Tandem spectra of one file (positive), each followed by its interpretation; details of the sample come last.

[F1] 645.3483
(180.0494 13%)
(180.1033 100%)
(181.1005 12%)
(194.0419 10%)
(211.0831 15%) "C8H11N4O3+"
(305.1890 15%)
(342.2164 10%) "C20H28N3O2+"
(375.1415 11%) "C24H23O2S+"
(435.2066 14%)
(484.2394 12%) "C27H36N2O4S+•"
(500.2191 16%) "C35H32OS+•"
(502.2422 11%) "C31H36NO3S+ (C6H13N3O lost)"
(613.2624 11%)
(643.3102 10%)
Call: Best ion formula, uncertain: C37H49N4O4S+. RT = 253 s.
Possible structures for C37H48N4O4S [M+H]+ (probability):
- Ibodutant, Cc1ccc2cc(C(=O)NC3(C(=O)NC(Cc4ccccc4)C(=O)NCC4CCN(CC5CCOCC5)CC4)CCCC3)sc2c1: 0.26
- other: 0.74

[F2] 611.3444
(108.0803 3%)
(150.0910 30%) "C9H12NO+"
(168.1017 45%) "C9H14NO2+"
(169.1063 6%)
(233.1625 5%)
(275.1763 30%) "C16H23N2O2+"
(293.1860 100%) "C16H25N2O3+"
(294.1905 22%)
(299.1382 4%)
(590.3016 10%)
(591.3032 4%)
(608.3171 5%)
(609.3029 4%)
(611.3410 71%) "precursor"
Call: Ion C33H47N4O7+, likely [M+H]+ of C33H46N4O7; structure open. Class: Tetrapyrroles and derivatives. A better scan would help confirm this. RT = 253 s

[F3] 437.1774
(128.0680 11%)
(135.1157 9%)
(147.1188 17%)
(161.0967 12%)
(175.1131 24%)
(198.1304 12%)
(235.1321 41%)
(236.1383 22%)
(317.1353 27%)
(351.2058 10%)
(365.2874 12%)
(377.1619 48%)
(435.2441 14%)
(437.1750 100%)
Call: No formula scored well. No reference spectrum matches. RT = 254 s

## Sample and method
Species: Homo sapiens
Acquired on: maXis
Study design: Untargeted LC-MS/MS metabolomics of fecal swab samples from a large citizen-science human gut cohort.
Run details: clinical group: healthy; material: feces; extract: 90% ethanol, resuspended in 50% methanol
Project: AmericanGut3K dataset
Keywords: Fecal
Accession: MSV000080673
